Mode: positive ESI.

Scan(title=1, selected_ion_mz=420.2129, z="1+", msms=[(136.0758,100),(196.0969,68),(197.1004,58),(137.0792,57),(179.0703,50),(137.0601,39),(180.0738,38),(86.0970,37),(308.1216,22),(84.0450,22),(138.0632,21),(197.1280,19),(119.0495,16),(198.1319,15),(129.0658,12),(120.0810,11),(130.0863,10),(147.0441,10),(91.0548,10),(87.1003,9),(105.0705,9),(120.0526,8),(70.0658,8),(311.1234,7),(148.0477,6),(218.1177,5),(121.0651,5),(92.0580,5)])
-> C21H30N3O6+; most likely C21H29N3O6 as [M+H]+. No structure assigned. RT 9.0 min.
Annotated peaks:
- 70.0658 C4H8N+
- 84.0450 C4H6NO+
- 86.0970 C5H12N+
- 91.0548 C7H7+
- 105.0705 C8H9+
- 119.0495 C8H7O+
- 120.0810 C8H10N+
- 121.0651 C8H9O+
- 129.0658 C5H9N2O2+
- 130.0863 C6H12NO2+
- 136.0758 C8H10NO+
- 137.0601 C8H9O2+
- 147.0441 C9H7O2+
- 179.0703 C10H11O3+
- 196.0969 C10H14NO3+
- 197.1280 C10H17N2O2+
- 218.1177 C13H16NO2+
- 311.1234 C14H19N2O6+

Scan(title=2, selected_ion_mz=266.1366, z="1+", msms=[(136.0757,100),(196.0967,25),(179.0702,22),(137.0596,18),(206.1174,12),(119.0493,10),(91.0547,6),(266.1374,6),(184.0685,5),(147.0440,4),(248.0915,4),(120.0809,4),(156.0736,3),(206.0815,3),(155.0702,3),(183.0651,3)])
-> C12H21NNaO4+; most likely C12H21NO4 as [M+Na]+. No structure assigned. Likely class: Carboxylic acids and derivatives. This scan alone may not settle the call. RT 9.2 min.
Annotated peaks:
- 91.0547 C7H7+
- 119.0493 C8H7O+
- 136.0757 C8H10NO+
- 137.0596 C8H9O2+
- 147.0440 C9H7O2+
- 179.0702 C10H11O3+
- 196.0967 C10H14NO3+
- 206.1174 C12H16NO2+
- 266.1374 precursor

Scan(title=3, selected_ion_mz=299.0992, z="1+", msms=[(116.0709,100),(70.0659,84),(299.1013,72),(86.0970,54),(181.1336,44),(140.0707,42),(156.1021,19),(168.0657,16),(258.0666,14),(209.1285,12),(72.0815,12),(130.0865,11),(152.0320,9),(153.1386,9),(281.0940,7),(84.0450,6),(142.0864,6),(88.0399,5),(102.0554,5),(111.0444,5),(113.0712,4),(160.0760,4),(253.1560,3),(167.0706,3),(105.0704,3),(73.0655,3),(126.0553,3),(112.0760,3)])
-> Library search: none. No confident formula. Fragments with one fitting formula: 168.0657 C8H10NO3+, 156.1021 C8H14NO2+, 142.0864 C7H12NO2+, 140.0707 C7H10NO2+, 130.0865 C6H12NO2+, 116.0709 C5H10NO2+, 111.0444 C6H7O2+, 102.0554 C4H8NO2+, 88.0399 C3H6NO2+, 86.0970 C5H12N+, 84.0450 C4H6NO+. Possible markers: 86.0970 (leucine or isoleucine immonium). RT 9.2 min.

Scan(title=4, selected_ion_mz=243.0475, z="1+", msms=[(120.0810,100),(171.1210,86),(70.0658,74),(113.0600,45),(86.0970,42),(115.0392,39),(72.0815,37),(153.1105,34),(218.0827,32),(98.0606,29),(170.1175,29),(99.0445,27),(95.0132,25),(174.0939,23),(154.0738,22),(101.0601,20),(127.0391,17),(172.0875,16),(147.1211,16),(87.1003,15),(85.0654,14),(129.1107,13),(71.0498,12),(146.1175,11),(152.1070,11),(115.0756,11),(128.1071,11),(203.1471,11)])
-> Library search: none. No confident formula. Fragments with one fitting formula: 127.0391 C6H7O3+, 115.0756 C6H11O2+, 115.0392 C5H7O3+, 113.0600 C6H9O2+, 101.0601 C5H9O2+, 99.0445 C5H7O2+, 85.0654 C5H9O+, 71.0498 C4H7O+. RT 9.1 min.

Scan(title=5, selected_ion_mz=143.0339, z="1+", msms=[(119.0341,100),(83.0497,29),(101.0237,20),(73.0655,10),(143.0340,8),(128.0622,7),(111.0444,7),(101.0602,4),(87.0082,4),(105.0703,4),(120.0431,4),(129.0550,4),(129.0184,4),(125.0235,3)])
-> Ion formula C6H7O4+; adduct and structure open. RT 9.2 min.

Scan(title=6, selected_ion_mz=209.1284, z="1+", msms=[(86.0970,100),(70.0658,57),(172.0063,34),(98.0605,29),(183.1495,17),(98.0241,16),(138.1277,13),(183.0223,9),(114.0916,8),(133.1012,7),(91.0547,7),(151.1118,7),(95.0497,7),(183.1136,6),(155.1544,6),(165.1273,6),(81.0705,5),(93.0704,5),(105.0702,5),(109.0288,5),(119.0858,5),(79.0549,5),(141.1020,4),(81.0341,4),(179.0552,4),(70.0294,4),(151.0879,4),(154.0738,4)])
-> Ion formula C11H17N2O2+; adduct and structure open. Likely class: Carboxylic acids and derivatives. This scan alone may not settle the call. RT 9.0 min.
Annotated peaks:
- 70.0294 C3H4NO+
- 70.0658 C4H8N+
- 79.0549 C6H7+
- 81.0341 C5H5O+
- 81.0705 C6H9+
- 86.0970 C5H12N+
- 91.0547 C7H7+
- 93.0704 C7H9+
- 95.0497 C6H7O+
- 98.0241 C4H4NO2+
- 98.0605 C5H8NO+
- 105.0702 C8H9+
- 109.0288 C6H5O2+
- 114.0916 C6H12NO+
- 119.0858 C9H11+
- 133.1012 C10H13+
- 138.1277 C9H16N+
- 141.1020 C7H13N2O+
- 151.1118 C10H15O+
- 183.1136 C9H15N2O2+

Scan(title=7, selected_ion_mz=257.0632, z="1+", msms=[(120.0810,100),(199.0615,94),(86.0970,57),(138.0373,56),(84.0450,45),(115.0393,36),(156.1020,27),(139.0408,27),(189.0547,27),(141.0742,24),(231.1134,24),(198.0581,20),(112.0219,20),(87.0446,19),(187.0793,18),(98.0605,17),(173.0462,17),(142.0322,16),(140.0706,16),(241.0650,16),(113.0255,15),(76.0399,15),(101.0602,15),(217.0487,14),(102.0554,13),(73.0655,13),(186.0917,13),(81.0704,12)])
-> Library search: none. No confident formula. Fragments with one fitting formula: 115.0393 C5H7O3+, 102.0554 C4H8NO2+, 101.0602 C5H9O2+, 98.0605 C5H8NO+, 87.0446 C4H7O2+, 84.0450 C4H6NO+, 76.0399 C2H6NO2+, 73.0655 C4H9O+. Possible markers: 84.0450 (glutamate or glutamine fragment). RT 9.3 min.

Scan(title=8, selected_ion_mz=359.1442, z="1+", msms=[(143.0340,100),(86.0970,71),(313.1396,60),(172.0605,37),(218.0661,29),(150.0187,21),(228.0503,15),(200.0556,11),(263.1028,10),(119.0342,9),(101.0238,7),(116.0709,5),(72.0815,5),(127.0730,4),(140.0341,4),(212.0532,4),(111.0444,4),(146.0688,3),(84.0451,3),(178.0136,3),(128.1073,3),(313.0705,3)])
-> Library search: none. Formula candidates: C15H23N2O8+ (97% of fragment height). If right, neutral C15H22N2O8, [M+H]+. Under C15H23N2O8+: fragment formulas: 313.1396 C14H21N2O6+, 263.1028 C13H15N2O4+, 228.0503 C9H10NO6+, 218.0661 C8H12NO6+, 200.0556 C8H10NO5+, 172.0605 C7H10NO4+, 150.0187 C7H4NO3+, 143.0340 C6H7O4+, 140.0341 C6H6NO3+, 119.0342 C4H7O4+, 116.0709 C5H10NO2+, 101.0238 C4H5O3+, 86.0970 C5H12N+, 72.0815 C4H10N+. Neutral losses: CH2O2 to 313.1396. RT 9.3 min.

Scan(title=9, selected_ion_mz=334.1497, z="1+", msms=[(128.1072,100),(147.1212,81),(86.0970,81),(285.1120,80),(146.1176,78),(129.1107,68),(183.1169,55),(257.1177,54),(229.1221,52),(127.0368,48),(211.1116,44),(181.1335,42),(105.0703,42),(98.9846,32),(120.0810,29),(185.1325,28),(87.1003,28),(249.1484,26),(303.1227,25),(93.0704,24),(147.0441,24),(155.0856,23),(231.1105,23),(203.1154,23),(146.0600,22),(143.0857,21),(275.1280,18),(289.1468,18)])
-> Ion formula probably C14H24NO8+. RT 9.2 min.

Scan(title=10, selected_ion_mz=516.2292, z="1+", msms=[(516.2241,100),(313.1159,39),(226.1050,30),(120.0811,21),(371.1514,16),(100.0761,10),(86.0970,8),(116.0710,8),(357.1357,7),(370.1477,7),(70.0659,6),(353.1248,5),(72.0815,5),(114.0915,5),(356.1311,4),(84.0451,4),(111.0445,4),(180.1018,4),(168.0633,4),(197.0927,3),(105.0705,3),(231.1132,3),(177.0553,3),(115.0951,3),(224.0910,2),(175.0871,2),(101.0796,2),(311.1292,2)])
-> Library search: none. No confident formula. Fragments with one fitting formula: 120.0811 C8H10N+, 116.0710 C5H10NO2+, 114.0915 C6H12NO+, 111.0445 C6H7O2+, 105.0705 C8H9+, 100.0761 C5H10NO+, 86.0970 C5H12N+, 84.0451 C4H6NO+, 72.0815 C4H10N+. Possible markers: 120.0811 (phenylalanine immonium), 86.0970 (leucine or isoleucine immonium). RT 9.0 min.

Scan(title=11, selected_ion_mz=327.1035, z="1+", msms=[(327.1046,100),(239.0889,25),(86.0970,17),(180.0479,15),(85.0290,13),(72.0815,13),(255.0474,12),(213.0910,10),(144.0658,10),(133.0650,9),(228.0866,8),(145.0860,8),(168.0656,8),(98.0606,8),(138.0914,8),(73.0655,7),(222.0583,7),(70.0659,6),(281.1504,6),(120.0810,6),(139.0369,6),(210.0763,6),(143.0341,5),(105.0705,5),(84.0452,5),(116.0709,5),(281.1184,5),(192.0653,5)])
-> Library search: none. No confident formula. Fragments with one fitting formula: 145.0860 C7H13O3+, 143.0341 C6H7O4+, 120.0810 C8H10N+, 116.0709 C5H10NO2+, 105.0705 C8H9+, 98.0606 C5H8NO+, 86.0970 C5H12N+, 85.0290 C4H5O2+, 73.0655 C4H9O+, 72.0815 C4H10N+. Possible markers: 120.0810 (phenylalanine immonium), 86.0970 (leucine or isoleucine immonium). RT 9.1 min.

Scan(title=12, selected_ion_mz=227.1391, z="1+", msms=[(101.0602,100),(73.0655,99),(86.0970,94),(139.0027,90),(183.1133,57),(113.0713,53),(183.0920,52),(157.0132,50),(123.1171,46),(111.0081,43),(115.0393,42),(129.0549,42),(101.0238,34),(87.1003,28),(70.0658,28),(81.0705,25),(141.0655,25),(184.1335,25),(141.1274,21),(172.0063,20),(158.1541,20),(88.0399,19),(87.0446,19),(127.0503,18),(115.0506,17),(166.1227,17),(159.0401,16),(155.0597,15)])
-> Ion formula probably C11H19N2O3+. RT 9.1 min.
Annotated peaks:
- 70.0658 C4H8N+
- 73.0655 C4H9O+
- 81.0705 C6H9+
- 86.0970 C5H12N+
- 87.0446 C4H7O2+
- 88.0399 C3H6NO2+
- 101.0238 C4H5O3+
- 101.0602 C5H9O2+
- 111.0081 C5H3O3+
- 113.0713 C5H9N2O+
- 115.0393 C5H7O3+
- 115.0506 C4H7N2O2+
- 123.1171 C9H15+
- 127.0503 C5H7N2O2+
- 129.0549 C6H9O3+
- 141.0655 C6H9N2O2+
- 141.1274 C9H17O+
- 166.1227 C10H16NO+
- 183.1133 C9H15N2O2+
- 184.1335 C10H18NO2+

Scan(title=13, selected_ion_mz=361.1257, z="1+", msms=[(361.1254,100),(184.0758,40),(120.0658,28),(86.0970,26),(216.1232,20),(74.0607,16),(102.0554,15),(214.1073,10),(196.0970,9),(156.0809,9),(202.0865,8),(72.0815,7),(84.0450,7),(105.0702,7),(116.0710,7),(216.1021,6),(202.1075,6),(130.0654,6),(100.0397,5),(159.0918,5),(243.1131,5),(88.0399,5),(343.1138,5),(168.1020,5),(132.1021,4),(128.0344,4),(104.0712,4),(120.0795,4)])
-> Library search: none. Formula candidates: C15H17N6O5+ (93% of fragment height); C15H25N2O4S2+ (100% of fragment height). Fragments with one fitting formula: 159.0918 C10H11N2+, 156.0809 C11H10N+, 132.1021 C6H14NO2+, 130.0654 C9H8N+, 128.0344 C5H6NO3+, 120.0658 C4H10NO3+, 116.0710 C5H10NO2+, 105.0702 C8H9+, 104.0712 C4H10NO2+, 102.0554 C4H8NO2+, 100.0397 C4H6NO2+, 88.0399 C3H6NO2+, 86.0970 C5H12N+, 84.0450 C4H6NO+, 74.0607 C3H8NO+, 72.0815 C4H10N+. Possible markers: 84.0450 (glutamate or glutamine fragment). RT 9.1 min.

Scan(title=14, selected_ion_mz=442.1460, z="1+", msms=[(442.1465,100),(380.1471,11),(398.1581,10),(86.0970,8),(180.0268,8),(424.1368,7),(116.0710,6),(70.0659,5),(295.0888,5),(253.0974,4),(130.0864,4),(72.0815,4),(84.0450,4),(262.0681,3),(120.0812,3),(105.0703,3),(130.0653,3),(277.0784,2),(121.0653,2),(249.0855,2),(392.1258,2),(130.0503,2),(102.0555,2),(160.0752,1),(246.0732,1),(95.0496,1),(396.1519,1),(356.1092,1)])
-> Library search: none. No confident formula. Neutral losses: H2O to 424.1368. Fragments with one fitting formula: 130.0864 C6H12NO2+, 130.0653 C9H8N+, 130.0503 C5H8NO3+, 121.0653 C8H9O+, 120.0812 C8H10N+, 116.0710 C5H10NO2+, 105.0703 C8H9+, 102.0555 C4H8NO2+, 95.0496 C6H7O+, 86.0970 C5H12N+, 84.0450 C4H6NO+, 72.0815 C4H10N+. Possible markers: 130.0653 (indole methylene), 120.0812 (phenylalanine immonium), 86.0970 (leucine or isoleucine immonium). RT 9.1 min.

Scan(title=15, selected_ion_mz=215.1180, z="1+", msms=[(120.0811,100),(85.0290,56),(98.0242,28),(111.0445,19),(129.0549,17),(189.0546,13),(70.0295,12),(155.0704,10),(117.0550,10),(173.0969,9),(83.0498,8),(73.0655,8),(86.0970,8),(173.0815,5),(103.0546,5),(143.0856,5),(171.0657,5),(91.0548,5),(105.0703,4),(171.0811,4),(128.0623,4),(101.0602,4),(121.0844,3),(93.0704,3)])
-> Ion formula probably C13H15N2O+. Much of the strong signal is not assigned to this ion. RT 9.2 min.

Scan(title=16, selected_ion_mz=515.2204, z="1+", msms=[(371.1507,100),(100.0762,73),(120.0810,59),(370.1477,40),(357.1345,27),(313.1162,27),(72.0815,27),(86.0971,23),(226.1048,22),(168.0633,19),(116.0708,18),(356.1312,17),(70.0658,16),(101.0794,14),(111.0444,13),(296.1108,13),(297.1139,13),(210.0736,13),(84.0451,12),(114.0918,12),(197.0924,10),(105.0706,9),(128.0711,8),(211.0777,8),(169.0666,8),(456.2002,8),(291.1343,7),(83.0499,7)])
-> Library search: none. No confident formula. Fragments with one fitting formula: 128.0711 C6H10NO2+, 120.0810 C8H10N+, 116.0708 C5H10NO2+, 114.0918 C6H12NO+, 111.0444 C6H7O2+, 105.0706 C8H9+, 100.0762 C5H10NO+, 86.0971 C5H12N+, 84.0451 C4H6NO+, 83.0499 C5H7O+, 72.0815 C4H10N+, 70.0658 C4H8N+. Possible markers: 120.0810 (phenylalanine immonium), 86.0971 (leucine or isoleucine immonium), 70.0658 (proline immonium). RT 9.0 min.

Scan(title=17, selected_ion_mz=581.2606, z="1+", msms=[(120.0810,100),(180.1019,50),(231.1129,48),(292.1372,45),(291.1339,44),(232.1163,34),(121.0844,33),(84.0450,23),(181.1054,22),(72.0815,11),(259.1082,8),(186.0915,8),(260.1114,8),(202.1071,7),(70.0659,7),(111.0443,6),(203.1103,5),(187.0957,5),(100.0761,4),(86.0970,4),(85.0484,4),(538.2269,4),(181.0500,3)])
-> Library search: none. No confident formula. Fragments with one fitting formula: 120.0810 C8H10N+, 111.0443 C6H7O2+, 84.0450 C4H6NO+. Possible markers: 120.0810 (phenylalanine immonium), 84.0450 (glutamate or glutamine fragment). RT 9.0 min.

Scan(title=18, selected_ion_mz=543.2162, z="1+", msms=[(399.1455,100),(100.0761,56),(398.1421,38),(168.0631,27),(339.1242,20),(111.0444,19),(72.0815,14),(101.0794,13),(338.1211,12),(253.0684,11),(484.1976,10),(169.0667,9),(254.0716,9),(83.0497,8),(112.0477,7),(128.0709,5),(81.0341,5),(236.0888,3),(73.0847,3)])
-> C22H36N2NaO12+; most likely C22H36N2O12 as [M+Na]+. No structure assigned. This ion alone may not settle the call. RT 8.9 min.
Annotated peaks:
- 72.0815 C4H10N+
- 81.0341 C5H5O+
- 83.0497 C5H7O+
- 100.0761 C5H10NO+
- 111.0444 C6H7O2+
- 128.0709 C6H10NO2+
- 168.0631 C6H11NNaO3+
- 253.0684 C10H14NaO6+
- 338.1211 C14H21NNaO7+
- 339.1242 C20H19O5+
- 398.1421 C16H25NNaO9+

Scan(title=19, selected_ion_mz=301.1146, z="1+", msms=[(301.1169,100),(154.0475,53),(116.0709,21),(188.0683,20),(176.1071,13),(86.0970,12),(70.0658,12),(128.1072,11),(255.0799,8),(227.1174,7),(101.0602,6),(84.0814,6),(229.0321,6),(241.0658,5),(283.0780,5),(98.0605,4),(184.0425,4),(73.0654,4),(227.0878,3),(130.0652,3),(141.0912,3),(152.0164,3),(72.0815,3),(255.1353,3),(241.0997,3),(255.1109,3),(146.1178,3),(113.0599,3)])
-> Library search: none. Formula candidates: C11H17N4O6+ (67% of fragment height). If right, neutral C11H16N4O6, [M+H]+. Under C11H17N4O6+: fragments: 141.0912 C8H13O2+, 130.0652 C9H8N+, 128.1072 C7H14NO+, 116.0709 C5H10NO2+, 113.0599 C6H9O2+, 101.0602 C5H9O2+, 98.0605 C5H8NO+, 86.0970 C5H12N+, 84.0814 C5H10N+, 73.0654 C4H9O+, 72.0815 C4H10N+, 70.0658 C4H8N+. RT 9.1 min.

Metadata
Organism listed for the study: Streptomyces
MS platform: Q Exactive
Genotype: wild type
Extract: methanol
Dataset: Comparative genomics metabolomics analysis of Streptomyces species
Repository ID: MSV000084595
